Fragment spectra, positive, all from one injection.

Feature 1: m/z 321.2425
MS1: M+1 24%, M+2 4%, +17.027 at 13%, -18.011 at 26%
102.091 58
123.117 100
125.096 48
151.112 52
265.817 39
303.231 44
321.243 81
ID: Best ion formula, uncertain: C20H33O3+. RT 1.4 min. Collision energy 30.
Annotated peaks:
123.117: C9H15+
125.096: C8H13O+
151.112: C10H15O+
303.231: C20H31O2+
321.243: C20H33O3+ precursor
Chance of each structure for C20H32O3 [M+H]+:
10% CC1CCC2C(C)(C)CCCC2(C)C1(O)CCC1=CCOC1=O
90% other

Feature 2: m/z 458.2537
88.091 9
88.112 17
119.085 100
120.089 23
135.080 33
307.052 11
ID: Low-mass fragments fit 135.080 C9H11O+, 119.085 C9H11+, 88.112 C5H14N+. The spectrum may be mixed. RT 1.4 min. Collision energy 30.

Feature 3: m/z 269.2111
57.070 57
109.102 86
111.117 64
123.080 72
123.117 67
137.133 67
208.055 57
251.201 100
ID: Best ion formula, uncertain: C16H29O3+. The spectrum may be mixed. RT 1.4 min. Collision energy 30.
Annotated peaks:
57.070: C4H9+
109.102: C8H13+
111.117: C8H15+
123.080: C8H11O+
123.117: C9H15+
137.133: C10H17+

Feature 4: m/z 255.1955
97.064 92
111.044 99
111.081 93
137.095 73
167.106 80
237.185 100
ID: Ion C15H27O3+, likely [M+H]+ of C15H26O3; structure open. The spectrum may be mixed. RT 1.4 min. Collision energy 30.
Annotated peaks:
97.064: C6H9O+
111.044: C6H7O2+
111.081: C7H11O+
137.095: C9H13O+
167.106: C10H15O2+
237.185: C15H25O2+

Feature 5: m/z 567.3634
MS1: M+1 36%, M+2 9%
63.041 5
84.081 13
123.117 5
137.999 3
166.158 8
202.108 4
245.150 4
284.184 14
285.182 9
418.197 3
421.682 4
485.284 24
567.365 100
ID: Best ion formula, uncertain: C30H51N2O8+. This scan alone may not settle the call. RT 1.4 min. Collision energy 30.
Annotated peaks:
84.081: C5H10N+
123.117: C9H15+
166.158: C11H20N+
245.150: C11H21N2O4+
284.184: C15H26NO4+
485.284: C24H41N2O8+
567.365: C30H51N2O8+ precursor

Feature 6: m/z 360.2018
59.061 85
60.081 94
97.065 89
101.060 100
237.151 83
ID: Best ion formula, uncertain: C17H30NO7+. Another ion of the same compound would help confirm this. The spectrum may be mixed. RT 1.4 min. Collision energy 30.
Annotated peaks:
60.081: C3H10N+
97.065: C6H9O+
101.060: C5H9O2+

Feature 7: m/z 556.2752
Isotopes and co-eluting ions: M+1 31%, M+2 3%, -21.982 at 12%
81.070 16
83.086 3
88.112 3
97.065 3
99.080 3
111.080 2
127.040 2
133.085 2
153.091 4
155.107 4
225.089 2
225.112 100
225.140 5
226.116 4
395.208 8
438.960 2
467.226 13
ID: Ion C27H42NO11+, likely [M+NH4]+ of C27H38O11; structure open. RT 1.4 min. Collision energy 30.
Annotated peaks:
81.070: C6H9+
155.107: C9H15O2+
225.112: C12H17O4+
467.226: C24H35O9+
Chance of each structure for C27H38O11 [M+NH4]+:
46% C=CC(=O)OCC(CC)(COCCC(=O)OCC(CC)(COC(=O)C=C)COC(=O)C=C)COC(=O)C=C
4% C=CC(=O)OCCC(=O)OCC(CC)(COCC(CC)(COC(=O)C=C)COC(=O)C=C)COC(=O)C=C (in silico)
50% other

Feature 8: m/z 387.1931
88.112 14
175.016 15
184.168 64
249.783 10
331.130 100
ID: Losses from the precursor: C4H8 to 331.130. Low-mass fragments fit 88.112 C5H14N+. The spectrum may be mixed. RT 1.4 min. Collision energy 30.

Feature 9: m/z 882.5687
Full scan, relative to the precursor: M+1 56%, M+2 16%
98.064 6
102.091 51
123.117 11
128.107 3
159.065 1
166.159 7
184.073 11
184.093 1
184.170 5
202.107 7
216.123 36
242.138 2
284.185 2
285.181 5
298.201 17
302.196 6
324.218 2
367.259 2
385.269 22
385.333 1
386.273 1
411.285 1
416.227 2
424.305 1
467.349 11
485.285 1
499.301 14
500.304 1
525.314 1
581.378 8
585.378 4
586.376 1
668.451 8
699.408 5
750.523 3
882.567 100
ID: Low-mass fragments fit 166.159 C11H20N+, 128.107 C7H14NO+, 123.117 C9H15+, 102.091 C5H12NO+. RT 1.4 min. Collision energy 30.

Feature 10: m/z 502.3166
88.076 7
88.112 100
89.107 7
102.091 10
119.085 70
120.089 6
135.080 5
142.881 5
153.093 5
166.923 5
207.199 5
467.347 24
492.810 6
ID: Low-mass fragments fit 119.085 C9H11+, 102.091 C5H12NO+, 89.107 C4H13N2+, 88.112 C5H14N+, 88.076 C4H10NO+. The spectrum may be mixed. RT 1.4 min. Collision energy 30.

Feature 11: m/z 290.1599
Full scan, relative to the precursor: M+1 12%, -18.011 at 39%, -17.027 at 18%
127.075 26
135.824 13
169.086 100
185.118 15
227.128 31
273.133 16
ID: Ion C13H24NO6+, likely [M+NH4]+ of C13H20O6; structure open. RT 1.4 min. Collision energy 30.
Annotated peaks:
127.075: C7H11O2+
169.086: C9H13O3+
185.118: C10H17O3+
227.128: C12H19O4+
273.133: C13H21O6+

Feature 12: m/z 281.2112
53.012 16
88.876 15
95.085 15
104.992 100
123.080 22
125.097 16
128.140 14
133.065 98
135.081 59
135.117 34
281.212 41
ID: Ion C17H29O3+, likely [M+H]+ of C17H28O3; structure open. The spectrum may be mixed. RT 1.4 min. Collision energy 30.
Annotated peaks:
95.085: C7H11+
123.080: C8H11O+
133.065: C9H9O+
135.081: C9H11O+
135.117: C10H15+
281.212: C17H29O3+ precursor

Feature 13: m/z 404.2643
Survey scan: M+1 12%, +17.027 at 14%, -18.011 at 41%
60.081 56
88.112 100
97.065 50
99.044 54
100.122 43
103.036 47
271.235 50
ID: Best ion formula, uncertain: C20H38NO7+. This scan alone may not settle the call. RT 1.4 min. Collision energy 30.
Annotated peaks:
60.081: C3H10N+
88.112: C5H14N+
97.065: C6H9O+
99.044: C5H7O2+

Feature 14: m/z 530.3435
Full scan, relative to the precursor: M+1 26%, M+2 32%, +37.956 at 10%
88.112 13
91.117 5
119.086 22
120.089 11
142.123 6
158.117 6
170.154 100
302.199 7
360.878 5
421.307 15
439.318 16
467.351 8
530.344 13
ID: Low-mass fragments fit 170.154 C10H20NO+, 158.117 C8H16NO2+, 119.086 C9H11+, 88.112 C5H14N+. RT 1.4 min. Collision energy 30.

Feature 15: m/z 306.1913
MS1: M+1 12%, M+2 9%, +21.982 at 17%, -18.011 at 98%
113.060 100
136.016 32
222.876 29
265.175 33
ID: Best ion formula, uncertain: C14H28NO6+. This scan alone may not settle the call. RT 1.4 min. Collision energy 30.
Annotated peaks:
113.060: C6H9O2+
136.016: C7H4O3+•

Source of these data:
Species: Caenorhabditis elegans
Instrument: Thermo Orbitrap ID-X Tribrid
Study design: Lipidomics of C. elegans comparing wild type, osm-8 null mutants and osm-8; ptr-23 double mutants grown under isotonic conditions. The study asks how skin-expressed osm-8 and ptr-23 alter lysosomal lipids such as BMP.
Sample: medium: NGM plates with OP50, 51 mM NaCl; time: day 1 adult; method: positive mode lipidomics, C18; genotype: wild type; material: whole worms (day 1 adults)
Title: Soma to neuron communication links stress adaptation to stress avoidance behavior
